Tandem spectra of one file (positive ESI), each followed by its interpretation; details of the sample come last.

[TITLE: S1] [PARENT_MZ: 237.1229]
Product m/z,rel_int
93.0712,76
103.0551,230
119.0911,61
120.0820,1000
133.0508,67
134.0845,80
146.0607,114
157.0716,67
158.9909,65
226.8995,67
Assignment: The ion is C12H17N2O3+. This scan alone may not settle the call. RT = 99 s

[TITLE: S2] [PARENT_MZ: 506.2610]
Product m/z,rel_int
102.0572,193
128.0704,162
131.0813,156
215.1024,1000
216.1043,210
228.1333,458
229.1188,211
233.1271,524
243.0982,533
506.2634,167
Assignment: C24H36N5O7+; most likely C24H35N5O7 as [M+H]+. No structure assigned. This scan alone may not settle the call. RT = 144 s.
Candidates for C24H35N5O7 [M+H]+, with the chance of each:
- CC(C)C(NC(=O)C(CCC(N)=O)NC(=O)C(Cc1ccc(O)cc1)NC(=O)C1CCCN1)C(=O)O (in silico) 0.18
- something else 0.82
Peak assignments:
- m/z 506.2634 precursor
- m/z 243.0982 C10H15N2O5+
- m/z 233.1271 C11H15N5O+•
- m/z 229.1188 C10H17N2O4+
- m/z 228.1333 C10H18N3O3+
- m/z 215.1024 C9H15N2O4+
- m/z 131.0813 C5H11N2O2+
- m/z 128.0704 C6H10NO2+

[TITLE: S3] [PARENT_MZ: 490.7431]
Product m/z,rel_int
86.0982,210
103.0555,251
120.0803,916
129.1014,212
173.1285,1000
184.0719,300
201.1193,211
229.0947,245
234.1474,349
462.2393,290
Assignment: Small ions: 173.1285 C8H17N2O2+, 120.0803 C8H10N+. Commonly read as 120.0803 (phenylalanine immonium), though other structures fit. RT = 159 s

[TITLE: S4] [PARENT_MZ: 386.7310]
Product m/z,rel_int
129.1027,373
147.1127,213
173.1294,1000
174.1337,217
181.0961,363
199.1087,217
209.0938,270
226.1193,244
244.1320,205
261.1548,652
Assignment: Small ions: 147.1127 C6H15N2O2+, 129.1027 C6H13N2O+. RT = 159 s

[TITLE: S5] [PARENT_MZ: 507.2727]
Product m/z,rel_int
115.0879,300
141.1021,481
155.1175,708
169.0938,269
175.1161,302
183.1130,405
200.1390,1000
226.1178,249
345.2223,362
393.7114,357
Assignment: Small ions: 155.1175 C8H15N2O+, 141.1021 C7H13N2O+. RT = 161 s

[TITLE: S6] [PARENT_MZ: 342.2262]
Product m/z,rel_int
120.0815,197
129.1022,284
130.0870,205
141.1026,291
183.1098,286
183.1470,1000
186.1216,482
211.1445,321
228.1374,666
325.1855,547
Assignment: Small ions: 141.1026 C7H13N2O+, 129.1022 C6H13N2O+. RT = 171 s

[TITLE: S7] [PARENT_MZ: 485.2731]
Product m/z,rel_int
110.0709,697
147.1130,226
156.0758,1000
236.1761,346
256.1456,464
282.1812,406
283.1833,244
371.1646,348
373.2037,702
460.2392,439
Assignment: Small ions: 147.1130 C6H15N2O2+, 110.0709 C5H8N3+. Commonly read as 110.0709 (histidine immonium), though other structures fit. RT = 207 s

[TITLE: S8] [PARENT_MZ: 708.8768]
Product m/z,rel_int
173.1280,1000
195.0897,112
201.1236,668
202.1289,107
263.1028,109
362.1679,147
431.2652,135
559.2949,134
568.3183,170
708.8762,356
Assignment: Small ions: 173.1280 C8H17N2O2+. RT = 213 s

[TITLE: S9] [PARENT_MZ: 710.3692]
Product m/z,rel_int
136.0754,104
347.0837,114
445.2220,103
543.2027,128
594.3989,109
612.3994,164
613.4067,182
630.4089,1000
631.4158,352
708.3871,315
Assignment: Ion formula probably C38H57NNaO8S+. RT = 267 s

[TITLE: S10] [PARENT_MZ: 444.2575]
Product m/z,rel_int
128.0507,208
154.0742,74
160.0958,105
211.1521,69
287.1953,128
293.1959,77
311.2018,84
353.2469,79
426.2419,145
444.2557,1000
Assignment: Unassigned. RT = 270 s

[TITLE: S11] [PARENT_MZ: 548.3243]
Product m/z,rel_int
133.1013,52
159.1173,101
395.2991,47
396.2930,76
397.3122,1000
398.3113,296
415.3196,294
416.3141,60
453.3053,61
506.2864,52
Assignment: C27H50NO8S+; most likely C27H46O8S as [M+NH4]+. No structure assigned. Likely class: Steroids and steroid derivatives. RT = 324 s.
Peak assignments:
- m/z 416.3141 C26H42NO3+
- m/z 397.3122 C24H45O2S+
- m/z 396.2930 C23H42NO2S+
- m/z 395.2991 C20H43O7+
- m/z 159.1173 C12H15+
- m/z 133.1013 C10H13+

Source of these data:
Organism or sample type: Mus musculus
MS platform: impact
Method: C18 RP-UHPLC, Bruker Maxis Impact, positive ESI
Extract: methanol-water (1:1)
Health: healthy
Material: caecum tissue
Project: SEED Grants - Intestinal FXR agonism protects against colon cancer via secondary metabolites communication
